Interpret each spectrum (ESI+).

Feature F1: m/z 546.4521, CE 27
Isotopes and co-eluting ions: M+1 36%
strong (>30%): 81.069 [C6H9+] 93.069 [C7H9+] 95.085 [C7H11+] 104.106 105.069 [C8H9+] 107.085 [C8H11+] 109.101 [C8H13+] 119.085 [C9H11+] 121.100 [C9H13+] 123.116 [C9H15+] 133.100 [C10H13+] 135.116 [C10H15+] 145.101 [C11H13+] 147.116 [C11H15+] 159.116 [C12H15+] 161.132 [C12H17+] 175.147 [C13H19+] 201.163 [C15H21+] 487.275
medium (5-30%): 146.981 149.132 [C11H17+] 163.147 [C12H19+] 173.132 [C13H17+] 187.147 [C14H19+] 189.162 [C14H21+] 215.179 [C16H23+] 216.922 341.304 [C21H41O3+]
-> Ion formula probably C34H60NO4+. tR 379 s.

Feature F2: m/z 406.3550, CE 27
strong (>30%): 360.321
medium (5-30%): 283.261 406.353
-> The ion is C30H45+. What was isolated is the M+1 isotope of that ion. The spectrum may be mixed. tR 379 s.

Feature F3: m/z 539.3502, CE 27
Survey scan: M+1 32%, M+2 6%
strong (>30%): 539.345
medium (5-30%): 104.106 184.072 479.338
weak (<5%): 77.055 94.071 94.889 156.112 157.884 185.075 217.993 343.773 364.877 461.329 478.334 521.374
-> Small ions: 156.112 C7H14N3O+, 104.106 C5H14NO+. Often a marker: 104.106 (choline); isomers are possible. No confident formula. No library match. tR 379 s.

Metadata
Species: Helicoverpa armigera
Mass spectrometer: Thermo Fusion Tribrid Orbitrap
Study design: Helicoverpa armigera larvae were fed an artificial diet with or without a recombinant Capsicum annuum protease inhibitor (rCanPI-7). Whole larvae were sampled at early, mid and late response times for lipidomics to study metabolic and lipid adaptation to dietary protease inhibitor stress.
Sample metadata: time: late response (48 h); material: whole larvae; treatment: artificial diet (control); medium: artificial diet; method: positive mode
Dataset: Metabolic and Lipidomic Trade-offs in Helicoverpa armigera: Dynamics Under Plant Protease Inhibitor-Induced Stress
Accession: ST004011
